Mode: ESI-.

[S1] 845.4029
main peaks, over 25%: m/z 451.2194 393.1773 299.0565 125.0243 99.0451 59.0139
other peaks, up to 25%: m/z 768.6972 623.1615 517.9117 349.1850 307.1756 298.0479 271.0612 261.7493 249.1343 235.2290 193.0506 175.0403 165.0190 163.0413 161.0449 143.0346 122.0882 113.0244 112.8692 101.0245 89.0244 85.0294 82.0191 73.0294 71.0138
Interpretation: By mass alone: 125.0243 C6H5O3-, 113.0244 C5H5O3-, 101.0245 C4H5O3-, 99.0451 C5H7O2-, 89.0244 C3H5O3-, 71.0138 C3H3O2-, 59.0139 C2H3O2-. Energy setting: 27.5.

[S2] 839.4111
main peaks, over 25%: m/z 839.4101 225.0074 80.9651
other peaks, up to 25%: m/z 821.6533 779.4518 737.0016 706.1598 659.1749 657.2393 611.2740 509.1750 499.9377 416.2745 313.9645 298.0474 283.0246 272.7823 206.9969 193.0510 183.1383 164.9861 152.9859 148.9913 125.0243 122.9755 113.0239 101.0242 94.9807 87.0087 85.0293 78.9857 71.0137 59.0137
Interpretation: By mass alone: 125.0243 C6H5O3-, 101.0242 C4H5O3-, 71.0137 C3H3O2-, 59.0137 C2H3O2-. Energy setting: 27.5.

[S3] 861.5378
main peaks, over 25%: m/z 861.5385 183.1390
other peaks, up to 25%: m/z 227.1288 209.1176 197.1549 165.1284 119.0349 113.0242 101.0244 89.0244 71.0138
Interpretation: By mass alone: 165.1284 C11H17O-, 113.0242 C5H5O3-, 101.0244 C4H5O3-, 89.0244 C3H5O3-, 71.0138 C3H3O2-. Energy setting: 27.5.

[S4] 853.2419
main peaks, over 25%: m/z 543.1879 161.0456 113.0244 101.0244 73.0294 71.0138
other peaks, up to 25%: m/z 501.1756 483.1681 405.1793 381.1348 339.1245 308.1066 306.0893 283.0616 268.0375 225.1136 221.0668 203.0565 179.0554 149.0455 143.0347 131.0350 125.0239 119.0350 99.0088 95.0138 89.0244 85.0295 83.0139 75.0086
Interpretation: By mass alone: 113.0244 C5H5O3-, 101.0244 C4H5O3-, 89.0244 C3H5O3-, 85.0295 C4H5O2-, 83.0139 C4H3O2-, 73.0294 C3H5O2-, 71.0138 C3H3O2-. Often a marker: 113.0244 (hexuronic acid or hexose fragment), 89.0244 (lactate); isomers are possible. Energy setting: 27.5.

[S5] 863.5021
main peaks, over 25%: m/z 863.5009 [C43H75O17- precursor] 255.2330 [C16H31O2-] 183.1391 [C11H19O2-]
other peaks, up to 25%: m/z 659.3568 627.8153 568.0398 474.9202 361.3345 255.2079 235.0821 227.1286 [C12H19O4-] 221.0664 [C8H13O7-] 179.0572 165.1278 [C11H17O-] 161.0460 [C6H9O5-] 119.0347 113.0241 [C5H5O3-] 101.0241 [C4H5O3-] 97.0293 89.0245 [C3H5O3-] 87.0086 86.9425 71.0137 [C3H3O2-]
Interpretation: Ion C43H75O17-, likely [M-H]- of C43H76O17; structure open. Estimated probability 0.72. Energy setting: 27.5.

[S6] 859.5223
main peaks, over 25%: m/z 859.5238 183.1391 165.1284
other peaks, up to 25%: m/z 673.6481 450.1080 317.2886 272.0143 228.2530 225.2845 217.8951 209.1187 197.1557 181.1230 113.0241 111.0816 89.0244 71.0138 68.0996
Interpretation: By mass alone: 165.1284 C11H17O-, 111.0816 C7H11O-, 89.0244 C3H5O3-, 71.0138 C3H3O2-. Energy setting: 27.5.

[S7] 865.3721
main peaks, over 25%: m/z 451.2190 [C20H35O11-] 125.0243 [C6H5O3-] 99.0451 [C5H7O2-]
other peaks, up to 25%: m/z 413.1453 [C19H25O10-] 349.1866 [C16H29O8-] 307.1764 [C14H27O7-] 161.0455 [C6H9O5-] 143.0351 113.0243 101.0243 [C4H5O3-] 73.0294 71.0138
Interpretation: Tentative composition C39H61O21-. Estimated probability 0.51. Energy setting: 27.5.

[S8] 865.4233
main peaks, over 25%: m/z 777.4427 [C42H65O13- loss of C2O4] 735.4340 [C40H63O12- loss of C4H2O5] 717.4228 [C40H61O11- loss of C4H4O6] 677.4280 [C38H61O10- loss of C6H4O7] 675.4128 [C38H59O10- loss of C6H6O7] 113.0244 [C5H5O3-] 101.0244 [C4H5O3-] 85.0295 [C4H5O2-] 73.0294 [C3H5O2-] 71.0137 [C3H3O2-]
other peaks, up to 25%: m/z 821.4656 761.4564 693.4203 657.3995 653.6588 447.1353 347.8256 221.0659 203.0567 [C8H11O6-] 179.0568 176.0508 161.0448 144.8277 143.0347 [C6H7O4-] 131.0345 [C5H7O4-] 125.0242 [C6H5O3-] 119.0346 [C4H7O4-] 99.0086 97.0296 [C5H5O2-] 95.0137 [C5H3O2-] 89.8941 89.0242 [C3H5O3-] 87.0090 83.0139 [C4H3O2-] 75.0087
Interpretation: Ion C44H65O17-, likely [M-H]- of C44H66O17; structure open. Estimated probability 0.75. Energy setting: 27.5.

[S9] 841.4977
main peaks, over 25%: m/z 841.4962 [C44H73O15- precursor]
other peaks, up to 25%: m/z 799.4858 [C42H71O14- loss of C2H2O] 781.4697 751.2787 744.3267 658.6647 593.0833 565.4809 565.3872 475.3813 [C30H51O4-] 473.3626 465.4873 400.0207 399.4390 399.3274 [C27H43O2-] 388.3875 299.0576 161.0457 [C6H9O5-] 159.0303 [C6H7O5-] 151.0316 143.0345 [C6H7O4-] 131.0354 125.0239 [C6H5O3-] 119.0347 [C4H7O4-] 113.0244 [C5H5O3-] 101.0244 [C4H5O3-] 99.0087 [C4H3O3-] 97.0294 [C5H5O2-] 95.0137 [C5H3O2-] 92.0001 89.0242 [C3H5O3-] 85.0295 [C4H5O2-] 83.0139 [C4H3O2-] 73.0294 [C3H5O2-] 71.0138 [C3H3O2-] 59.0138 [C2H3O2-]
Interpretation: Tentative composition C44H73O15-. Estimated probability 0.76. Energy setting: 27.5.

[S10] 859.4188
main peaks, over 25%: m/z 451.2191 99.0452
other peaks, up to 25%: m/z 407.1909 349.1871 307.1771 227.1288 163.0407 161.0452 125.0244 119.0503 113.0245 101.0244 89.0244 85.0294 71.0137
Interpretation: By mass alone: 125.0244 C6H5O3-, 113.0245 C5H5O3-, 101.0244 C4H5O3-, 99.0452 C5H7O2-, 71.0137 C3H3O2-. Energy setting: 27.5.

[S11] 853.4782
main peaks, over 25%: m/z 853.4778 [C45H73O13S- precursor] 225.0074 [C6H9O7S-] 80.9651 [HO3S-]
other peaks, up to 25%: m/z 575.2524 559.2587 [C27H43O10S-] 277.2167 206.9967 [C6H7O6S-] 164.9862 [C4H5O5S-] 152.9865 [C3H5O5S-] 148.9915 [C4H5O4S-] 136.9915 134.9756 [C3H3O4S-] 127.0400 125.0249 [C6H5O3-] 122.9758 [C2H3O4S-] 106.9807 [C2H3O3S-] 101.0241 [C4H5O3-] 97.0293 94.9807 [CH3O3S-] 87.0086 [C3H3O3-] 85.0293 [C4H5O2-] 79.9574 78.9858 [CH3O2S-] 73.0294 71.0136 [C3H3O2-]
Interpretation: Tentative composition C45H73O13S-. Estimated probability 0.64. Energy setting: 27.5.

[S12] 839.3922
main peaks, over 25%: m/z 779.4601 751.4144 [C36H63O16- loss of C2O4] 709.4005 [C34H61O15- loss of C4H2O5] 691.3898 [C34H59O14- loss of C4H4O6] 113.0244 [C5H5O3-] 101.0244 [C4H5O3-] 89.0244 [C3H5O3-] 85.0294 [C4H5O2-] 71.0138 [C3H3O2-] 59.0138 [C2H3O2-]
other peaks, up to 25%: m/z 797.4713 667.3864 661.3820 649.3825 [C32H57O13- loss of C6H6O7] 631.3762 524.3629 505.3429 487.3329 343.2885 179.0576 161.0457 [C6H9O5-] 143.0354 125.0249 [C6H5O3-] 119.0353 [C4H7O4-] 116.9286 115.9208 111.0087 99.0090 [C4H3O3-] 98.9560 96.9602 95.0138 [C5H3O2-] 87.0088 83.0140 [C4H3O2-] 73.0294 [C3H5O2-]
Interpretation: Tentative composition C38H63O20-. Estimated probability 0.73. Energy setting: 27.5.

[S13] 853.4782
main peaks, over 25%: m/z 853.4783 [C45H73O13S- precursor] 225.0075 [C6H9O7S-] 80.9651 [HO3S-]
other peaks, up to 25%: m/z 631.2751 575.2534 559.2555 [C30H39O10-] 355.0722 283.0493 277.2172 [C18H29O2-] 224.9858 206.9971 [C6H7O6S-] 167.0016 164.9863 [C4H5O5S-] 152.9862 [C3H5O5S-] 148.9911 [C4H5O4S-] 136.9916 134.9757 [C3H3O4S-] 127.0400 125.0241 [C6H5O3-] 122.9756 [C2H3O4S-] 106.9808 101.0241 [C4H5O3-] 97.0290 94.9807 [CH3O3S-] 87.0086 [C3H3O3-] 85.0295 79.9574 78.9860 [CH3O2S-] 73.0293 71.0137 [C3H3O2-]
Interpretation: Tentative composition C45H73O13S-. Estimated probability 0.64. Energy setting: 27.5.

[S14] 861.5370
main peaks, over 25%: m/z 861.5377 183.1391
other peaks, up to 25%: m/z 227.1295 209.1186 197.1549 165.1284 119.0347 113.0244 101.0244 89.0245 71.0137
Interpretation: By mass alone: 165.1284 C11H17O-, 113.0244 C5H5O3-, 101.0244 C4H5O3-, 89.0245 C3H5O3-, 71.0137 C3H3O2-. Energy setting: 27.5.

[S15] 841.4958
main peaks, over 25%: m/z 781.4749 [C42H69O13- loss of C2H4O2]
other peaks, up to 25%: m/z 119.0347 113.0242 [C5H5O3-] 101.0244 [C4H5O3-] 89.0243 [C3H5O3-] 85.0294 [C4H5O2-] 83.0137 73.0295 71.0138 [C3H3O2-] 59.0138 [C2H3O2-]
Interpretation: Tentative composition C44H73O15-. Estimated probability 0.76. Energy setting: 27.5.

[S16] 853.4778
main peaks, over 25%: m/z 853.4783 [C45H73O13S- precursor] 225.0075 [C6H9O7S-] 80.9651 [HO3S-]
other peaks, up to 25%: m/z 575.2535 [C27H43O11S-] 559.2578 277.2176 [C18H29O2-] 206.9971 [C6H7O6S-] 164.9862 [C4H5O5S-] 152.9863 [C3H5O5S-] 148.9916 [C4H5O4S-] 136.9911 [C3H5O4S-] 134.9758 [C3H3O4S-] 127.0400 125.0242 [C6H5O3-] 122.9757 [C2H3O4S-] 106.9808 [C2H3O3S-] 101.0242 [C4H5O3-] 94.9808 [CH3O3S-] 87.0085 [C3H3O3-] 85.0294 [C4H5O2-] 79.9571 78.9858 [CH3O2S-] 73.0294 71.0137 [C3H3O2-]
Interpretation: Tentative composition C45H73O13S-. Estimated probability 0.64. Energy setting: 27.5.

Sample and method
Organism listed for the study: Astragalus membranaceus
MS platform: Q Exactive
Title: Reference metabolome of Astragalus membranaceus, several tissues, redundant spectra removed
